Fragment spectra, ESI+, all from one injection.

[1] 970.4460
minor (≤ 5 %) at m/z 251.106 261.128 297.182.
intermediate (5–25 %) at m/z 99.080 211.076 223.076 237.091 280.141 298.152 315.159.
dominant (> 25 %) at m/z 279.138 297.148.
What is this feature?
Likely formula C25H32O9 ([2M+NH4]+, ion C50H68NO18+). This ion alone may not settle the call. Estimated probability 0.84. Retention 2.4 min.
Fragment ions: 99.080 C6H11O+; 211.076 C14H11O2+; 223.076 C15H11O2+; 237.091 C16H13O2+; 279.138 C19H19O2+; 297.148 C19H21O3+; 315.159 C19H23O4+

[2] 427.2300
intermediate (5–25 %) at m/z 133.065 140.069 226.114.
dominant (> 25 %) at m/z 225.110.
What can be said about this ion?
Ion formula probably C20H36NaO8+. Estimated probability 0.78. Retention 1.3 min.
Fragment ions: 133.065 C9H9O+; 225.110 C10H18NaO4+

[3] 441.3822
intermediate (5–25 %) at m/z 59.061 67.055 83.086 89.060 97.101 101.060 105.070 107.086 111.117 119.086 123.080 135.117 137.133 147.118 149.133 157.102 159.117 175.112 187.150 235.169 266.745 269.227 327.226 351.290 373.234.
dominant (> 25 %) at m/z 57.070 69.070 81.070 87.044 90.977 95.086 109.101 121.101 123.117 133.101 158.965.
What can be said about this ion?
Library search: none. No formula scored well. Fragments with one fitting formula: 159.117 C12H15+, 157.102 C12H13+, 149.133 C11H17+, 137.133 C10H17+, 135.117 C10H15+, 133.101 C10H13+, 123.117 C9H15+, 121.101 C9H13+, 119.086 C9H11+, 111.117 C8H15+, 109.101 C8H13+, 107.086 C8H11+, 105.070 C8H9+, 101.060 C5H9O2+, 97.101 C7H13+, 95.086 C7H11+, 89.060 C4H9O2+, 87.044 C4H7O2+, 83.086 C6H11+, 81.070 C6H9+, 69.070 C5H9+, 67.055 C5H7+, 59.061 C2H7N2+, 57.070 C4H9+. Retention 5.3 min.

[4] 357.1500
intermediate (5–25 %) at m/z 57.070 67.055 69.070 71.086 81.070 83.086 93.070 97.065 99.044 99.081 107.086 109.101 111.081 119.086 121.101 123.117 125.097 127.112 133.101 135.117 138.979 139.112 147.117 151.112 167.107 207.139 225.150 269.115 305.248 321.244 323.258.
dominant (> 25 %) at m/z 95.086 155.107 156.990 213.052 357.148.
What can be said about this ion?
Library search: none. No formula scored well. Fragments with one fitting formula: 147.117 C11H15+, 139.112 C9H15O+, 135.117 C10H15+, 133.101 C10H13+, 125.097 C8H13O+, 123.117 C9H15+, 121.101 C9H13+, 119.086 C9H11+, 111.081 C7H11O+, 109.101 C8H13+, 107.086 C8H11+, 99.081 C6H11O+, 97.065 C6H9O+, 95.086 C7H11+, 93.070 C7H9+, 83.086 C6H11+, 81.070 C6H9+, 71.086 C5H11+, 69.070 C5H9+, 67.055 C5H7+, 57.070 C4H9+. Retention 4.1 min.

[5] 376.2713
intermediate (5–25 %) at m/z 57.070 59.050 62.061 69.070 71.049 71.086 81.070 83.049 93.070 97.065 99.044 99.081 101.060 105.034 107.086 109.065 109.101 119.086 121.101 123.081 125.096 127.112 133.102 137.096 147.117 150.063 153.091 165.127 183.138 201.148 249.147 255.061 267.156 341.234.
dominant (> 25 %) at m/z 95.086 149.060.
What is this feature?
Likely formula C19H34O6 ([M+NH4]+, ion C19H38NO6+). Estimated probability 0.80. Retention 3.9 min.
Fragment ions: 57.070 C4H9+; 59.050 C3H7O+; 69.070 C5H9+; 71.049 C4H7O+; 71.086 C5H11+; 81.070 C6H9+; 83.049 C5H7O+; 93.070 C7H9+; 95.086 C7H11+; 97.065 C6H9O+; 99.044 C5H7O2+; 99.081 C6H11O+; 101.060 C5H9O2+; 105.034 C7H5O+; 107.086 C8H11+; 109.065 C7H9O+; 109.101 C8H13+; 119.086 C9H11+; 121.101 C9H13+; 125.096 C8H13O+; 127.112 C8H15O+; 133.102 C10H13+; 137.096 C9H13O+; 147.117 C11H15+; 149.060 C9H9O2+; 153.091 C9H13O2+; 165.127 C11H17O+; 183.138 C11H19O2+; 201.148 C11H21O3+; 341.234 C19H33O5+ (H2O + NH3 lost)

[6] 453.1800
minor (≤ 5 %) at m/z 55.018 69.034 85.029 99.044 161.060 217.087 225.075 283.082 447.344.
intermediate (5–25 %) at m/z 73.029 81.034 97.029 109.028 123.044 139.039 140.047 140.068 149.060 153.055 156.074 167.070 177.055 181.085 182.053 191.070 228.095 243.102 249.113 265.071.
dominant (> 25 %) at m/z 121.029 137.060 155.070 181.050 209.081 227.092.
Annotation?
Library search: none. Tentative formulas, best first: C20H29N4O6S+ 0.09. Fragments with one fitting formula: 155.070 C8H11O3+, 153.055 C8H9O3+, 97.029 C5H5O2+, 81.034 C5H5O+, 73.029 C3H5O2+. Retention 2.0 min.

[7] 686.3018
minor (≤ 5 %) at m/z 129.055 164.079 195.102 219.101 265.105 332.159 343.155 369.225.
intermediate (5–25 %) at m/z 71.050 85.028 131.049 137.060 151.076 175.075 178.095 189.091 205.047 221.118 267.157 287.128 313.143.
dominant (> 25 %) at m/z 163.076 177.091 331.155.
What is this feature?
[M+NH4]+ of C32H44O15; a weak lead is COc1cc(C2Oc3c(OC)cc(CCCOC4OC(CO)C(O)C(O)C4O)cc3C2COC2OC(C)C(O)C(O)C2O)ccc1O or something close to it. Estimated probability 0.53. Retention 2.1 min.
Fragment ions: 71.050 C4H7O+; 85.028 C4H5O2+; 129.055 C6H9O3+; 131.049 C9H7O+; 137.060 C8H9O2+; 151.076 C9H11O2+; 163.076 C10H11O2+; 175.075 C11H11O2+; 177.091 C11H13O2+; 189.091 C12H13O2+; 195.102 C11H15O3+; 219.101 C13H15O3+; 221.118 C13H17O3+; 287.128 C17H19O4+; 313.143 C19H21O4+; 331.155 C19H23O5+; 343.155 C20H23O5+
Possible structures for C32H44O15 [M+NH4]+ (probability): COc1cc(C2Oc3c(OC)cc(CCCO)cc3C2COC2OC(COC3OC(C)C(O)C(O)C3O)C(O)C(O)C2O)ccc1O 0.18; COc1cc(C2Oc3c(OC)cc(CCCOC4OC(CO)C(O)C(O)C4O)cc3C2COC2OC(C)C(O)C(O)C2O)ccc1O 0.14; COc1cc(C2Oc3c(OC)cc(CCCO)cc3C2COC2OC(CO)C(O)C(O)C2O)ccc1OC1OC(C)C(O)C(O)C1O (in silico) 0.06; something else 0.62

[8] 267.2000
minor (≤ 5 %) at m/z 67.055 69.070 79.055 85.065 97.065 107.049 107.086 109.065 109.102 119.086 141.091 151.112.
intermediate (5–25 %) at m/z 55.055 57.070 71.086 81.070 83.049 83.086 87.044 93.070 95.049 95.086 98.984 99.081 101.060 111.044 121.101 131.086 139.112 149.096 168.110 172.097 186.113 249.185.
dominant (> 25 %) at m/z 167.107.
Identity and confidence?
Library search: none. No formula scored well. Fragments with one fitting formula: 57.070 C4H9+, 55.055 C4H7+. Retention 4.2 min.

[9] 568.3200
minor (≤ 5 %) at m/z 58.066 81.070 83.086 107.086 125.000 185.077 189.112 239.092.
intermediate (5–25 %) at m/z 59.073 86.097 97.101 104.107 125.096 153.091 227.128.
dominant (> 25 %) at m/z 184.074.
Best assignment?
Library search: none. No formula scored well. Fragments with one fitting formula: 104.107 C5H14NO+, 97.101 C7H13+, 86.097 C5H12N+. Retention 3.6 min.

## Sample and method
Species: Homo sapiens
MS platform: Q Exactive
Study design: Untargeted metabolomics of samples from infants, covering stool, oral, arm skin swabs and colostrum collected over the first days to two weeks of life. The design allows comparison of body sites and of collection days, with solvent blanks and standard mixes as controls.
Time: day 6
Extract: ethanol-water (9:1)
Material: oral cavity swab
Method: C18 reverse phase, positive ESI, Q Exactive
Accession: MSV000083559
